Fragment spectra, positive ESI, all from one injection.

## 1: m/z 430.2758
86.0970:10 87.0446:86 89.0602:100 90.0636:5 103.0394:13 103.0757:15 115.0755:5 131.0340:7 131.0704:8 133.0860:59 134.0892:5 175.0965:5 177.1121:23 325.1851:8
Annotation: Low-mass fragments fit 103.0757 C5H11O2+, 103.0394 C4H7O3+, 89.0602 C4H9O2+, 87.0446 C4H7O2+, 86.0970 C5H12N+. Often a marker: 89.0602 (polyethylene glycol unit); isomers are possible. It comes off at 143 s.

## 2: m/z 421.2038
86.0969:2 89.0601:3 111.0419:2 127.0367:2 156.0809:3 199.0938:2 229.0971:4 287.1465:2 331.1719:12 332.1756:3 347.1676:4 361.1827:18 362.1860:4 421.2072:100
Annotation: Neutral losses: C2H4O2 to 361.1827. Low-mass fragments fit 156.0809 C11H10N+, 89.0601 C4H9O2+, 86.0969 C5H12N+. Often a marker: 89.0601 (polyethylene glycol unit); isomers are possible. It comes off at 146 s.

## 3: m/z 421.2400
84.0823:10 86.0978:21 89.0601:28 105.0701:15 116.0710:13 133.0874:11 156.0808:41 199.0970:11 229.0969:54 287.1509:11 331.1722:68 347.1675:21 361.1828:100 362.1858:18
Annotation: Low-mass fragments fit 156.0808 C11H10N+, 116.0710 C5H10NO2+, 105.0701 C8H9+, 89.0601 C4H9O2+. Often a marker: 89.0601 (polyethylene glycol unit); isomers are possible. It comes off at 147 s.

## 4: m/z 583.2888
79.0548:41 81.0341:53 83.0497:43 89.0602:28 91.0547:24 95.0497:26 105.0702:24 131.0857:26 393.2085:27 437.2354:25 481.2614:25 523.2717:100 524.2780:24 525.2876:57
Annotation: Neutral losses: C2H4O2 to 523.2717. Low-mass fragments fit 131.0857 C10H11+, 105.0702 C8H9+, 95.0497 C6H7O+, 91.0547 C7H7+, 89.0602 C4H9O2+, 83.0497 C5H7O+, 81.0341 C5H5O+, 79.0548 C6H7+. Often a marker: 91.0547 (benzyl or tropylium), 89.0602 (polyethylene glycol unit); isomers are possible. It comes off at 150 s.

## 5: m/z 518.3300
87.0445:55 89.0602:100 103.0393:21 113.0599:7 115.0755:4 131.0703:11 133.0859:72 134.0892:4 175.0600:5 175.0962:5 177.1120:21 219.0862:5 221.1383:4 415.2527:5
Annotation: Low-mass fragments fit 103.0393 C4H7O3+, 89.0602 C4H9O2+, 87.0445 C4H7O2+. Often a marker: 89.0602 (polyethylene glycol unit); isomers are possible. Candidate ion formulas, none certain: C26H48NO9+ (88% of fragment height). It comes off at 151 s.

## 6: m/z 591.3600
79.0548:12[C6H7+] 81.0341:14[C5H5O+] 81.0705:8[C6H9+] 83.0497:12[C5H7O+] 87.0446:27[C4H7O2+] 89.0602:100[C4H9O2+] 95.0496:8[C6H7O+] 95.0859:7[C7H11+] 103.0394:7[C4H7O3+] 105.0703:7[C8H9+] 131.0703:8[C6H11O3+] 131.0873:7 133.0859:60 177.1123:13[C8H17O4+]
Annotation: Tentatively HO-PEG13-OH, OCCOCCOCCOCCOCCOCCOCCOCCOCCOCCOCCOCCOCCO or a related isomer (C26H54O14, [M+H]+). It comes off at 155 s.
Chance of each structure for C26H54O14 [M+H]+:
  HO-PEG13-OH, OCCOCCOCCOCCOCCOCCOCCOCCOCCOCCOCCOCCOCCO, p=0.36
  something else, p=0.64

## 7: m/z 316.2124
86.0969:7[C5H12N+] 89.0602:12[C4H9O2+] 130.0863:6[C6H12NO2+] 133.0858:6 193.0494:12 252.1954:35[C15H26NO2+] 253.1988:7 261.0417:7 270.2059:100[C15H28NO3+] 271.2093:21 316.2113:32[precursor]
Annotation: Ion C16H30NO5+, likely [M+H]+ of C16H29NO5; structure open. Likely class: Carboxylic acids and derivatives. It comes off at 157 s.

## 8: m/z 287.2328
86.0954:3 100.0744:25 100.1108:7 135.1169:4[C10H15+] 149.0959:3[C10H13O+] 198.1487:12[C11H20NO2+] 217.1431:9 251.2115:24[C15H27N2O+] 252.1946:10 269.1367:4 269.2219:11[C15H29N2O2+] 270.2056:59[C15H28NO3+] 271.2091:13 287.2325:100[precursor]
Annotation: Ion C15H31N2O3+, likely [M+H]+ of C15H30N2O3; structure open. It comes off at 161 s.
Chance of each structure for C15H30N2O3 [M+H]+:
  NCCCCNC(=O)CCCCCCCCCC(=O)O (in silico), p=0.15
  something else, p=0.85

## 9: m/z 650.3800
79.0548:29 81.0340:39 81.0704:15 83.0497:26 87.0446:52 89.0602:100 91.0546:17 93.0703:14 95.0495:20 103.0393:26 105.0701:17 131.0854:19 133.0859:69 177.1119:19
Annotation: Low-mass fragments fit 131.0854 C10H11+, 105.0701 C8H9+, 103.0393 C4H7O3+, 95.0495 C6H7O+, 93.0703 C7H9+, 91.0546 C7H7+, 89.0602 C4H9O2+, 87.0446 C4H7O2+, 83.0497 C5H7O+, 81.0704 C6H9+, 81.0340 C5H5O+, 79.0548 C6H7+. Often a marker: 91.0546 (benzyl or tropylium), 89.0602 (polyethylene glycol unit); isomers are possible. Candidate ion formulas, none certain: C35H57NO8P+ (100% of fragment height). It comes off at 166 s.

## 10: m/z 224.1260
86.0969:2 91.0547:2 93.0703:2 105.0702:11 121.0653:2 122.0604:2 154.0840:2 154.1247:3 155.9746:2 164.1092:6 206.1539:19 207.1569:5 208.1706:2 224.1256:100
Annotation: The ion is C10H19NNaO3+. This ion alone may not settle the call. It comes off at 171 s.

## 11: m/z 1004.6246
87.0446:29[C4H7O2+] 89.0601:100[C4H9O2+ (*CCOCCO)] 90.0634:4 131.0703:7[C6H11O3+] 133.0859:66 134.0892:4 175.0964:5[C8H15O4+] 177.1120:19[C8H17O4+ (*CCOCCOCCOCCO)]
Annotation: [M+NH4]+ of C44H90O23, probably OCCOCCOCCOCCOCCOCCOCCOCCOCCOCCOCCOCCOCCOCCOCCOCCOCCOCCOCCOCCOCCOCCO. It comes off at 175 s.
Chance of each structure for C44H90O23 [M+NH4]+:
  OCCOCCOCCOCCOCCOCCOCCOCCOCCOCCOCCOCCOCCOCCOCCOCCOCCOCCOCCOCCOCCOCCO, p=0.75
  something else, p=0.25

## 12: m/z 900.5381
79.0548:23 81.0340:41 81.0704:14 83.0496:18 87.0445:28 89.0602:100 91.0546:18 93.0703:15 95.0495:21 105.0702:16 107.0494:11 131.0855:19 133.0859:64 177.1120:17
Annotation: Low-mass fragments fit 131.0855 C10H11+, 105.0702 C8H9+, 95.0495 C6H7O+, 93.0703 C7H9+, 91.0546 C7H7+, 89.0602 C4H9O2+, 87.0445 C4H7O2+, 83.0496 C5H7O+, 81.0704 C6H9+, 81.0340 C5H5O+, 79.0548 C6H7+. Often a marker: 91.0546 (benzyl or tropylium), 89.0602 (polyethylene glycol unit); isomers are possible. It comes off at 183 s.

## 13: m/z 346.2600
95.0860:16[C7H11+] 105.0702:20[C8H9+] 109.1015:16[C8H13+] 121.0650:18[C8H9O+] 133.1012:22 142.1227:19[C8H16NO+] 155.1087:17 160.1332:54[C8H18NO2+] 173.1172:52[C9H17O3+] 196.1331:18 211.1326:30 232.1541:24[C11H22NO4+] 293.2105:16[C18H29O3+] 346.2592:100[precursor]
Annotation: Ion C18H36NO5+, likely [M+H]+ of C18H35NO5; structure open. It comes off at 202 s.

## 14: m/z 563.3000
79.0548:10[C6H7+] 81.0341:11[C5H5O+] 83.0497:10[C5H7O+] 87.0446:10[C4H7O2+] 89.0602:32[C4H9O2+] 91.0547:7[C7H7+] 93.0703:7[C7H9+] 105.0702:8[C8H9+] 131.0855:6[C10H11+] 133.0860:20 177.1120:6[C8H17O4+] 193.0495:20[C10H9O4+] 237.0756:22[C12H13O5+] 563.3030:100[precursor]
Annotation: Ion C25H48NaO12+, likely [M+Na]+ of C25H48O12; structure open. This ion alone may not settle the call. It comes off at 205 s.

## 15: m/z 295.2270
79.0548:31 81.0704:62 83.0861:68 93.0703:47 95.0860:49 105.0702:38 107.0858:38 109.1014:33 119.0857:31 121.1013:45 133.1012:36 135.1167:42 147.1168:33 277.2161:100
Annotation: Low-mass fragments fit 147.1168 C11H15+, 135.1167 C10H15+, 121.1013 C9H13+, 119.0857 C9H11+, 109.1014 C8H13+, 107.0858 C8H11+, 105.0702 C8H9+, 95.0860 C7H11+, 93.0703 C7H9+, 83.0861 C6H11+, 81.0704 C6H9+, 79.0548 C6H7+. It comes off at 207 s.

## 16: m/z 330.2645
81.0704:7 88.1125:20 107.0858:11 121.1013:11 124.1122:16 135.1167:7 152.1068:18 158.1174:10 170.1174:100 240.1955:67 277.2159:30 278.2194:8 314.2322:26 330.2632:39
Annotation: Candidate ion formulas, none certain: C18H36NO4+ (96% of fragment height). Assuming C18H36NO4+: fragment formulas: 314.2322 C17H32NO4+, 277.2159 C18H29O2+, 240.1955 C14H26NO2+, 170.1174 C9H16NO2+, 158.1174 C8H16NO2+, 152.1068 C9H14NO+, 135.1167 C10H15+, 124.1122 C8H14N+, 121.1013 C9H13+, 107.0858 C8H11+, 88.1125 C5H14N+, 81.0704 C6H9+. It comes off at 207 s.

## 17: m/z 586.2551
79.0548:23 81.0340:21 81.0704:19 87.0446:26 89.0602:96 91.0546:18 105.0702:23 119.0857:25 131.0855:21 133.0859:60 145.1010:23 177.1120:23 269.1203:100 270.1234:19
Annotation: Low-mass fragments fit 145.1010 C11H13+, 131.0855 C10H11+, 119.0857 C9H11+, 105.0702 C8H9+, 91.0546 C7H7+, 89.0602 C4H9O2+, 87.0446 C4H7O2+, 81.0704 C6H9+, 81.0340 C5H5O+, 79.0548 C6H7+. Often a marker: 91.0546 (benzyl or tropylium), 89.0602 (polyethylene glycol unit); isomers are possible. Candidate ion formulas, none certain: C31H41NO8P+ (100% of fragment height). It comes off at 209 s.

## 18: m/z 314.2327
81.0705:36[C6H9+] 83.0861:24[C6H11+] 86.0969:100[C5H12N+] 88.1135:44 95.0859:46[C7H11+] 107.0859:23[C8H11+] 109.1014:28[C8H13+] 121.1027:31 135.1168:29[C10H15+] 149.0596:35[C9H9O2+] 156.1382:49[C9H18NO+] 170.1174:79[C9H16NO2+] 240.1955:70[C14H26NO2+] 279.2315:56
Annotation: Tentative composition C17H32NO4+. It comes off at 210 s.

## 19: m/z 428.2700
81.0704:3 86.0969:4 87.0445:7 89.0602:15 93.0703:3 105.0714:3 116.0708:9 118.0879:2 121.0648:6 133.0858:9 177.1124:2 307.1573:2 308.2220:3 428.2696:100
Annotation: Low-mass fragments fit 116.0708 C5H10NO2+, 93.0703 C7H9+, 89.0602 C4H9O2+, 87.0445 C4H7O2+, 86.0969 C5H12N+, 81.0704 C6H9+. Often a marker: 89.0602 (polyethylene glycol unit), 86.0969 (leucine or isoleucine immonium); isomers are possible. It comes off at 213 s.

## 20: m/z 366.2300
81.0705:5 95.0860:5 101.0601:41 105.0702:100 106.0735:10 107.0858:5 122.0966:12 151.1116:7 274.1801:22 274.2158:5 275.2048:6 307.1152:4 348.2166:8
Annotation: Low-mass fragments fit 122.0966 C8H12N+, 107.0858 C8H11+, 105.0702 C8H9+, 101.0601 C5H9O2+. Candidate ion formulas, none certain: C17H36NO5S+ (78% of fragment height); C19H33N3O2P+ (88% of fragment height). It comes off at 213 s.

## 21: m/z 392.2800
79.0548:5[C6H7+] 81.0712:4 89.0601:5 93.0703:7[C7H9+] 105.0702:4[C8H9+] 107.0858:7[C8H11+] 121.0770:8 135.0804:4[C9H11O+] 135.1168:9[C10H15+] 149.0233:21[C8H5O3+] 150.0267:5 318.2057:7[C19H28NO3+] 336.2166:8[C19H30NO4+] 392.2791:100[precursor]
Annotation: Tentative composition C23H38NO4+. It comes off at 214 s.

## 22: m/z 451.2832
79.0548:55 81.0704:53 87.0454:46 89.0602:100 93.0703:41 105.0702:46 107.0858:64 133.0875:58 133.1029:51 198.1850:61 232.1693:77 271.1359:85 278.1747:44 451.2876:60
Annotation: Low-mass fragments fit 107.0858 C8H11+, 105.0702 C8H9+, 93.0703 C7H9+, 89.0602 C4H9O2+, 81.0704 C6H9+, 79.0548 C6H7+. Often a marker: 89.0602 (polyethylene glycol unit); isomers are possible. It comes off at 214 s.

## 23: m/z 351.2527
79.0547:15[C6H7+] 81.0704:19[C6H9+] 93.0703:49[C7H9+] 95.0859:18[C7H11+] 101.0600:100[C5H9O2+] 105.0702:13[C8H9+] 107.0858:20[C8H11+] 109.1014:14[C8H13+] 133.1011:16 135.1168:17[C10H15+] 277.2157:13[C18H29O2+] 291.1204:13 293.1355:42 351.2547:17[precursor]
Annotation: Tentative composition C21H35O4+. It comes off at 215 s.

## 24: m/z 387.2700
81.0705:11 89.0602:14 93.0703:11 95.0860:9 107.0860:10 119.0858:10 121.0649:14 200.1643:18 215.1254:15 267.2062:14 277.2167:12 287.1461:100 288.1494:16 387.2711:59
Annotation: Low-mass fragments fit 119.0858 C9H11+, 107.0860 C8H11+, 95.0860 C7H11+, 93.0703 C7H9+, 89.0602 C4H9O2+, 81.0705 C6H9+. It comes off at 215 s.

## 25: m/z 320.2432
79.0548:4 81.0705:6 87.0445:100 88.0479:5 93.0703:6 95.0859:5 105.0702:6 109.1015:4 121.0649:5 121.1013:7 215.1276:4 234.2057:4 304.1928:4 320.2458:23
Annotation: Candidate ion formulas, none certain: C16H34NO5+ (76% of fragment height). Assuming C16H34NO5+: fragments: 234.2057 C12H28NO3+, 121.1013 C9H13+, 121.0649 C8H9O+, 109.1015 C8H13+, 105.0702 C8H9+, 95.0859 C7H11+, 93.0703 C7H9+, 87.0445 C4H7O2+, 81.0705 C6H9+, 79.0548 C6H7+. It comes off at 216 s.

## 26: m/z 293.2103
79.0548:51[C6H7+] 81.0704:79[C6H9+] 83.0860:52[C6H11+] 93.0703:61[C7H9+] 95.0859:91[C7H11+] 105.0702:66[C8H9+] 107.0858:70[C8H11+] 109.1015:46[C8H13+] 119.0856:49[C9H11+] 123.0805:95[C8H11O+] 133.1012:51 151.1116:60[C10H15O+] 275.2048:100 277.2159:74
Annotation: The ion is C18H29O3+. It comes off at 217 s.

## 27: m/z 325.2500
81.0704:25[C6H9+] 89.0602:17 93.0713:20 95.0859:30[C7H11+] 105.0702:16[C8H9+] 107.0858:16[C8H11+] 109.1027:17 121.1028:17 280.1910:17[C16H26NO3+] 289.1793:21 290.2109:77[C18H28NO2+] 308.2213:100[C18H30NO3+] 309.2271:19 325.2492:94[precursor]
Annotation: Tentative composition C18H33N2O3+. This scan alone may not settle the call. It comes off at 218 s.

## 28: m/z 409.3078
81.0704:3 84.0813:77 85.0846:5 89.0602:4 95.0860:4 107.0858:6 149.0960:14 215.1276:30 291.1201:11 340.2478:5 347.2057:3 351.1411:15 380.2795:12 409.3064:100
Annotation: Low-mass fragments fit 107.0858 C8H11+, 84.0813 C5H10N+. Often a marker: 84.0813 (lysine or pipecolate immonium); isomers are possible. It comes off at 219 s.

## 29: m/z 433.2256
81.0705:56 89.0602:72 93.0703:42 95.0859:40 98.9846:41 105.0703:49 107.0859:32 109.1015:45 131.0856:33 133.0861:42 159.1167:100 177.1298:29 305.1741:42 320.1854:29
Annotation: Low-mass fragments fit 159.1167 C12H15+, 131.0856 C10H11+, 109.1015 C8H13+, 107.0859 C8H11+, 105.0703 C8H9+, 95.0859 C7H11+, 93.0703 C7H9+, 89.0602 C4H9O2+, 81.0705 C6H9+. Often a marker: 89.0602 (polyethylene glycol unit); isomers are possible. It comes off at 220 s.

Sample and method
Species: Homo sapiens
Mass spectrometer: Q Exactive
Preparation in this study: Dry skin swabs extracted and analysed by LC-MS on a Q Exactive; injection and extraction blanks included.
Time: 16 days since placement
Clinical group: post rupture
Material: skin swab, left hip (dry swab)
Study: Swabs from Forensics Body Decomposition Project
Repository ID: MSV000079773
